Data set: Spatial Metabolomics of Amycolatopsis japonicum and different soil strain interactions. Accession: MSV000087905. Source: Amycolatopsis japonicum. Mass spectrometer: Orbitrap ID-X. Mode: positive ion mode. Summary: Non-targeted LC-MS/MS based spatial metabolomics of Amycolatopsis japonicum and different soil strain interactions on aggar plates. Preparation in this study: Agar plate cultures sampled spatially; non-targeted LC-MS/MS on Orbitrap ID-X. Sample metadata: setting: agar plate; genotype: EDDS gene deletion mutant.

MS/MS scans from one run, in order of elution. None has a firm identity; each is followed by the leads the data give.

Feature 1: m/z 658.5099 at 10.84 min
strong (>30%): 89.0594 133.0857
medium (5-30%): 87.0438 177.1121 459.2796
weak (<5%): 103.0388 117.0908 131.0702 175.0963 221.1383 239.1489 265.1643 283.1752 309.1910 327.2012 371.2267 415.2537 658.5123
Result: Ion C33H72NO11+, likely [M+NH4]+ of C33H68O11; structure open. Estimated probability 0.78.
Possible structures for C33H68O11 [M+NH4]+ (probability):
  C13-Alcohol-10-ethoxylate, CCCCCCCCCCCCCOCCOCCOCCOCCOCCOCCOCCOCCOCCOCCO 0.23
  CCCCCCCCCCCC(C)OCCOCCOCCOCCOCCOCCOCCOCCOCCOCCO 0.20
  CC(C)CCCCCCCCCCOCCOCCOCCOCCOCCOCCOCCOCCOCCOCCO 0.05
  none of these 0.52
Peaks:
  87.0438 C4H7O2+
  89.0594 C4H9O2+
  133.0857 C6H13O3+
  177.1121 C8H17O4+
  459.2796 C20H43O11+
  658.5123 precursor

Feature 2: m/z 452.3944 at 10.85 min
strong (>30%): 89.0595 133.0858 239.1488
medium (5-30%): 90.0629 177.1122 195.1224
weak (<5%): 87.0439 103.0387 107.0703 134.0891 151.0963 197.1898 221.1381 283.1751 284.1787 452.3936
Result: Likely CCCCCCCCCCCCCCOCCOCCOCCOCCOCCO or a close isomer (C24H50O6, [M+NH4]+). Class: Organooxygen compounds. Estimated probability 0.75.
Possible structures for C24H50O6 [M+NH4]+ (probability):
  CCCCCCCCCCCCCCOCCOCCOCCOCCOCCO 0.75
  none of these 0.25
Peaks:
  151.0963 C6H15O4+
  195.1224 C8H19O5+
  239.1488 C10H23O6+
  452.3936 precursor

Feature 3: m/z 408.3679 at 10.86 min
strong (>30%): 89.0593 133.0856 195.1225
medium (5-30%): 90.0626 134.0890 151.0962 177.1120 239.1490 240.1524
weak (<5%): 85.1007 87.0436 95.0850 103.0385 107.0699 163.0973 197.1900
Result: Tentatively 2-[2-[2-(2-tetradecoxyethoxy)ethoxy]ethoxy]ethanol, CCCCCCCCCCCCCCOCCOCCOCCOCCO or a related isomer (C22H46O5, [M+NH4]+). Class: Organooxygen compounds. Estimated probability 0.63.
Possible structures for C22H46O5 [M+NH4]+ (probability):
  2-[2-[2-(2-tetradecoxyethoxy)ethoxy]ethoxy]ethanol, CCCCCCCCCCCCCCOCCOCCOCCOCCO 0.63
  none of these 0.37
Peaks:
  151.0962 C6H15O4+
  195.1225 C8H19O5+

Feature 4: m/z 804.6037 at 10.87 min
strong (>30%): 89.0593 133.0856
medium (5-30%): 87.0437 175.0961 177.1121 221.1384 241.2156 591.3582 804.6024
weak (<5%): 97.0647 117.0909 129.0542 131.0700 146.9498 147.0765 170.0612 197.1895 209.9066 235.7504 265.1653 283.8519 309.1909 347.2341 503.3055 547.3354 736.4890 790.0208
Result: Ion formula probably C40H86NO14+. Class: Organooxygen compounds. Estimated probability 0.50.
Possible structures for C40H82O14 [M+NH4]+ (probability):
  CCCCCCCCCCCCCCOCCOCCOCCOCCOCCOCCOCCOCCOCCOCCOCCOCCOCCO 0.42
  none of these 0.58
Peaks:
  87.0437 C4H7O2+
  89.0593 C4H9O2+
  133.0856 C6H13O3+
  175.0961 C8H15O4+
  177.1121 C8H17O4+
  221.1384 C10H21O5+
  241.2156 C15H29O2+
  591.3582 C26H55O14+
  804.6024 precursor

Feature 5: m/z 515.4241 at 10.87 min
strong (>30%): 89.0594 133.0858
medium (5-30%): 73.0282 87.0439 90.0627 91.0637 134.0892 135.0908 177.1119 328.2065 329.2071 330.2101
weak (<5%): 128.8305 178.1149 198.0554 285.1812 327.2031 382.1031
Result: Small ions: 135.0908 C8H11N2+, 133.0858 C6H13O3+, 89.0594 C4H9O2+, 87.0439 C4H7O2+, 73.0282 C3H5O2+. Formula: undetermined. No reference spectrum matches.

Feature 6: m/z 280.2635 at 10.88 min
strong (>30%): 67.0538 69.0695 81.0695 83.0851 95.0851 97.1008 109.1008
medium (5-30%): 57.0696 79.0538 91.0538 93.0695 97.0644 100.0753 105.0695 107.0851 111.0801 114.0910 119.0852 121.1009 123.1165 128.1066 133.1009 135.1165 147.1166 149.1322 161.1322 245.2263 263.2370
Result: Composition C18H34NO+; not identified further. Class: Fatty Acyls. Estimated probability 1.00.
Peaks:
  57.0696 C4H9+
  67.0538 C5H7+
  69.0695 C5H9+
  79.0538 C6H7+
  81.0695 C6H9+
  83.0851 C6H11+
  91.0538 C7H7+
  93.0695 C7H9+
  95.0851 C7H11+
  97.0644 C6H9O+
  97.1008 C7H13+
  100.0753 C5H10NO+
  105.0695 C8H9+
  107.0851 C8H11+
  109.1008 C8H13+
  111.0801 C7H11O+
  114.0910 C6H12NO+
  119.0852 C9H11+
  121.1009 C9H13+
  123.1165 C9H15+
  128.1066 C7H14NO+
  133.1009 C10H13+
  135.1165 C10H15+
  147.1166 C11H15+
  149.1322 C11H17+
  245.2263 C18H29+ (loss of H2O + NH3)
  263.2370 C18H31O+ (loss of NH3)

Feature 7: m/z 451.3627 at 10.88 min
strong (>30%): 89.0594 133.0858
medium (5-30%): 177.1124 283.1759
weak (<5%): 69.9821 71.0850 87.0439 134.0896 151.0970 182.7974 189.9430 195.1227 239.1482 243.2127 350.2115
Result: Tentatively Hexaethylene glycol monododecyl ether, CCCCCCCCCCCCOCCOCCOCCOCCOCCOCCO or a related isomer (C24H50O7, [M+H]+). Class: Organooxygen compounds. Estimated probability 0.55.
Possible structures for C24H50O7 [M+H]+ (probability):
  Hexaethylene glycol monododecyl ether, CCCCCCCCCCCCOCCOCCOCCOCCOCCOCCO 0.55
  none of these 0.45
Peaks:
  195.1227 C8H19O5+

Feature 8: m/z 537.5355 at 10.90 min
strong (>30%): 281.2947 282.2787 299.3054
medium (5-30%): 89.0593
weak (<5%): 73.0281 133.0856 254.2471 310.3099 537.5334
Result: Tentatively N-[2-(hexadecanoylamino)ethyl]hexadecanamide, CCCCCCCCCCCCCCCC(=O)NCCNC(=O)CCCCCCCCCCCCCCC or a related isomer (C34H68N2O2, [M+H]+). Class: Fatty Acyls. Estimated probability 0.69.
Possible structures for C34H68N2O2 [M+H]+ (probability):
  N-[2-(hexadecanoylamino)ethyl]hexadecanamide, CCCCCCCCCCCCCCCC(=O)NCCNC(=O)CCCCCCCCCCCCCCC 0.69
  2-hexyl-N-[2-(2-hexyldecanoylamino)ethyl]decanamide, CCCCCCCCC(CCCCCC)C(=O)NCCNC(=O)C(CCCCCC)CCCCCCCC 0.05
  none of these 0.26
Peaks:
  281.2947 C18H37N2+
  282.2787 C18H36NO+
  299.3054 C18H39N2O+
  537.5334 precursor

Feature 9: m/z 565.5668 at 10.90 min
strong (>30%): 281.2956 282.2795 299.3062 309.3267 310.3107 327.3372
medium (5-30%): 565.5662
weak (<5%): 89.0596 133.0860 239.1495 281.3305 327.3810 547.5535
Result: Tentatively N-[2-(hexadecanoylamino)ethyl]octadecanamide, CCCCCCCCCCCCCCCCCC(=O)NCCNC(=O)CCCCCCCCCCCCCCC or a related isomer (C36H72N2O2, [M+H]+). Class: Fatty Acyls. Estimated probability 0.52.
Possible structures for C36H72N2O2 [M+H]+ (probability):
  N-[2-(hexadecanoylamino)ethyl]octadecanamide, CCCCCCCCCCCCCCCCCC(=O)NCCNC(=O)CCCCCCCCCCCCCCC 0.43
  none of these 0.57
Peaks:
  281.2956 C18H37N2+
  282.2795 C18H36NO+
  309.3267 C20H41N2+
  310.3107 C20H40NO+
  327.3372 C20H43N2O+
  565.5662 precursor

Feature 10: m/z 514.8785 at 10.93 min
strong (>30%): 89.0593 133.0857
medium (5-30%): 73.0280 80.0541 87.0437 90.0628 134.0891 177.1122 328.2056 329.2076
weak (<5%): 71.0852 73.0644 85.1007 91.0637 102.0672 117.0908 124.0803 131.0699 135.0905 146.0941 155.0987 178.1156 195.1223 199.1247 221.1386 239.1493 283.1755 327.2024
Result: Small ions: 133.0857 C6H13O3+, 89.0593 C4H9O2+, 87.0437 C4H7O2+, 73.0280 C3H5O2+. Formula: undetermined. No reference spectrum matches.

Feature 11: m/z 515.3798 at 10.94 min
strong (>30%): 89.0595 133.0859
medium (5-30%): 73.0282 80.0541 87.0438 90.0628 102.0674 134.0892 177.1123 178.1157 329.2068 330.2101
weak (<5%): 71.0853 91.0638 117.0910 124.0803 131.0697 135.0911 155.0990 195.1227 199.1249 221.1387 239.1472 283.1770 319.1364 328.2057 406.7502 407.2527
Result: Small ions: 133.0859 C6H13O3+, 89.0595 C4H9O2+, 87.0438 C4H7O2+, 73.0282 C3H5O2+. Candidate ion formulas, none certain: C26H51N4O6+ (score 0.09, explains 63%). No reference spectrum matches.

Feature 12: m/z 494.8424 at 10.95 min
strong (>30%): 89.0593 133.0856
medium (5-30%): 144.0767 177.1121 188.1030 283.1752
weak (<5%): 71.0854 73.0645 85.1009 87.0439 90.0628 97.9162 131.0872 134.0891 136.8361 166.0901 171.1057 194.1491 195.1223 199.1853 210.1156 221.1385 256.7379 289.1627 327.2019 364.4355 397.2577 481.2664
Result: Small ions: 144.0767 C5H10N3O2+, 133.0856 C6H13O3+, 89.0593 C4H9O2+. Formula: undetermined. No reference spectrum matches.

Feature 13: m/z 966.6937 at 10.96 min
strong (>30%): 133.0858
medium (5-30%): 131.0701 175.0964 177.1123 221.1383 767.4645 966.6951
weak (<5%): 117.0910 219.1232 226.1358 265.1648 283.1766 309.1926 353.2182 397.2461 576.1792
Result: Ion C47H100NO18+, likely [M+NH4]+ of C47H96O18; structure open. Estimated probability 0.80.
Possible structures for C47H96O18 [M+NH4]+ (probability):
  CCCCCCCCCCCCCOCCOCCOCCOCCOCCOCCOCCOCCOCCOCCOCCOCCOCCOCCOCCOCCOCCO 0.30
  CC(C)CCCCCCCCCCOCCOCCOCCOCCOCCOCCOCCOCCOCCOCCOCCOCCOCCOCCOCCOCCOCCO 0.08
  none of these 0.62
Peaks:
  117.0910 C6H13O2+
  131.0701 C6H11O3+
  133.0858 C6H13O3+
  175.0964 C8H15O4+
  177.1123 C8H17O4+
  221.1383 C10H21O5+
  767.4645 C34H71O18+
  966.6951 precursor

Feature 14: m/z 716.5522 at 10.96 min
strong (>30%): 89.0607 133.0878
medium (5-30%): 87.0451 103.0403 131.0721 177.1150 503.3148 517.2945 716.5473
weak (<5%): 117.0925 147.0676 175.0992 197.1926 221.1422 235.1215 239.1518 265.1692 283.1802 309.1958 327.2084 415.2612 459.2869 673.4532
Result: Ion formula probably C36H78NO12+. This scan alone may not settle the call.

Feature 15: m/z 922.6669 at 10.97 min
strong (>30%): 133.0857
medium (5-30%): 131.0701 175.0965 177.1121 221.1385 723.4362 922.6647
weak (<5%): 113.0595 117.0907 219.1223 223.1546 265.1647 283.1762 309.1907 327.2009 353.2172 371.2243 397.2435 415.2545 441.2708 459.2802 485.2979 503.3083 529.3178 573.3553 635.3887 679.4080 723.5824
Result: Ion formula probably C45H96NO17+. Estimated probability 0.61.
Possible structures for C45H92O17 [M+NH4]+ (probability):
  CCCCCCCCCCCCCOCCOCCOCCOCCOCCOCCOCCOCCOCCOCCOCCOCCOCCOCCOCCOCCO 0.32
  none of these 0.68
Peaks:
  117.0907 C6H13O2+
  131.0701 C6H11O3+
  133.0857 C6H13O3+
  175.0965 C8H15O4+
  177.1121 C8H17O4+
  221.1385 C10H21O5+
  265.1647 C12H25O6+
  309.1907 C14H29O7+
  723.4362 C32H67O17+
  922.6647 precursor

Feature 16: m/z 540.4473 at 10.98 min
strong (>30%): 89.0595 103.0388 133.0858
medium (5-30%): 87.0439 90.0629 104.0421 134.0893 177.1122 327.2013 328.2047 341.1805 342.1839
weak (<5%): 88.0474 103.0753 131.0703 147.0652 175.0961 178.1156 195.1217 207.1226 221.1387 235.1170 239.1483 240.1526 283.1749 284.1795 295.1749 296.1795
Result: Tentatively CCCCCCCCCCCCCCOCCOCCOCCOCCOCCOCCOCCO or a related isomer (C28H58O8, [M+NH4]+). Class: Organooxygen compounds. This scan alone may not settle the call. Estimated probability 0.54.
Possible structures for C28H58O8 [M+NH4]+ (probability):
  CCCCCCCCCCCCCCOCCOCCOCCOCCOCCOCCOCCO 0.54
  none of these 0.46
Peaks:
  87.0439 C4H7O2+
  103.0388 C4H7O3+
  131.0703 C6H11O3+
  327.2013 C14H31O8+

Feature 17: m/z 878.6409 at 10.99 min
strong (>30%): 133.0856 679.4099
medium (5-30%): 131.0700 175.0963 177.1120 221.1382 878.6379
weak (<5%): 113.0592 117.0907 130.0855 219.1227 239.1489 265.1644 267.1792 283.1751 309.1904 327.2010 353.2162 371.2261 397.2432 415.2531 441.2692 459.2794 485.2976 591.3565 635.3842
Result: Ion formula probably C43H92NO16+. Estimated probability 0.61.
Possible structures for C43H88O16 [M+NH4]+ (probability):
  CCCCCCCCCCCCCOCCOCCOCCOCCOCCOCCOCCOCCOCCOCCOCCOCCOCCOCCOCCO 0.32
  none of these 0.68
Peaks:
  131.0700 C6H11O3+
  133.0856 C6H13O3+
  175.0963 C8H15O4+
  177.1120 C8H17O4+
  221.1382 C10H21O5+
  309.1904 C14H29O7+
  679.4099 C30H63O16+
  878.6379 precursor

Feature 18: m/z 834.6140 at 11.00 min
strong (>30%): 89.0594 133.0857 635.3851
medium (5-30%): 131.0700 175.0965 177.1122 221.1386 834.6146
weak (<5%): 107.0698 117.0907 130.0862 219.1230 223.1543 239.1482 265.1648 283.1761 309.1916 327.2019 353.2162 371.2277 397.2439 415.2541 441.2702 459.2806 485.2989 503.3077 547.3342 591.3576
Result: Ion C41H88NO15+, likely [M+NH4]+ of C41H84O15; structure open. Class: Organooxygen compounds. This scan alone may not settle the call. Estimated probability 0.75.
Possible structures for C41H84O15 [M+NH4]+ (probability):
  CCCCCCCCCCCCCOCCOCCOCCOCCOCCOCCOCCOCCOCCOCCOCCOCCOCCOCCO 0.35
  CC(C)CCCCCCCCCCOCCOCCOCCOCCOCCOCCOCCOCCOCCOCCOCCOCCOCCOCCO 0.03
  none of these 0.62
Peaks:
  89.0594 C4H9O2+
  131.0700 C6H11O3+
  133.0857 C6H13O3+
  175.0965 C8H15O4+
  177.1122 C8H17O4+
  221.1386 C10H21O5+
  635.3851 C28H59O15+
  834.6146 precursor

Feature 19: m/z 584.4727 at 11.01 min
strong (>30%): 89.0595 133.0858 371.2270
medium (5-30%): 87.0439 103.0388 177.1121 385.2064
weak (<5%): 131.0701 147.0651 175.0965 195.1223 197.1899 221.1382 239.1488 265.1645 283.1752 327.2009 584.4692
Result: Tentatively CCCCCCCCCCCCCCOCCOCCOCCOCCOCCOCCOCCOCCO or a related isomer (C30H62O9, [M+NH4]+). Estimated probability 0.58.
Possible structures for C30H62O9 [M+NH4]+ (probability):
  CCCCCCCCCCCCCCOCCOCCOCCOCCOCCOCCOCCOCCO 0.58
  none of these 0.42
Peaks:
  87.0439 C4H7O2+
  89.0595 C4H9O2+
  103.0388 C4H7O3+
  133.0858 C6H13O3+
  177.1121 C8H17O4+
  283.1752 C12H27O7+
  371.2270 C16H35O9+
  584.4692 precursor
